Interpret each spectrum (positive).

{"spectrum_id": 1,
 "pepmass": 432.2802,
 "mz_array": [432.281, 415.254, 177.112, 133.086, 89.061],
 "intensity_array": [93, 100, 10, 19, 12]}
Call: Precursor loses NH3 to 415.254. [M+NH4]+ of C18H38O10, probably Nonaethylene glycol, OCCOCCOCCOCCOCCOCCOCCOCCOCCO. Likely class: Organooxygen compounds. RT 0.4 min.
Chance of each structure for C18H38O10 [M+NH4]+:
- Nonaethylene glycol, OCCOCCOCCOCCOCCOCCOCCOCCOCCO, p=86%
- not listed, p=14%

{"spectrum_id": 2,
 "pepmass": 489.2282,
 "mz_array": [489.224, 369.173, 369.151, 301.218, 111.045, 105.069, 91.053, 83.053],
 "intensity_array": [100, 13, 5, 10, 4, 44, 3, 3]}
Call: Low-mass fragments fit 111.045 C6H7O2+. Ranked ion formulas (unconfirmed): C27H37O6S+, score 0.19; C30H33O6+, score 0.08. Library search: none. RT 1.5 min.

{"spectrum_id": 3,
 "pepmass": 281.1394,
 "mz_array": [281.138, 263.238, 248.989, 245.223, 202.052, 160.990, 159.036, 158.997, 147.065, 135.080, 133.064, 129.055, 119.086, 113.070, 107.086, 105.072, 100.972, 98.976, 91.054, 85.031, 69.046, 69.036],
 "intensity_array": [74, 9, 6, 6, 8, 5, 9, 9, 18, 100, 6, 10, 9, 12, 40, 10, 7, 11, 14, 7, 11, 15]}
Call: Ion formula probably C15H21O5+. This scan alone may not settle the call. RT 0.9 min.
Chance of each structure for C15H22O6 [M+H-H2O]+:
- Cc1ccc(C2OC(CO)C(O)C(C(O)CO)O2)cc1C, p=10%
- Cc1ccc(C2OCC(O)C(C(O)C(O)CO)O2)cc1C, p=4%
- not listed, p=86%

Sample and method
Source: Homo sapiens
Study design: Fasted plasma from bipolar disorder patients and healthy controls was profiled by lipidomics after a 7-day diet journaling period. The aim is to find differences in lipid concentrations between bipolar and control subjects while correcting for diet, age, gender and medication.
Clinical group: healthy control
Method: positive mode QTOF
Material: fasted plasma
Data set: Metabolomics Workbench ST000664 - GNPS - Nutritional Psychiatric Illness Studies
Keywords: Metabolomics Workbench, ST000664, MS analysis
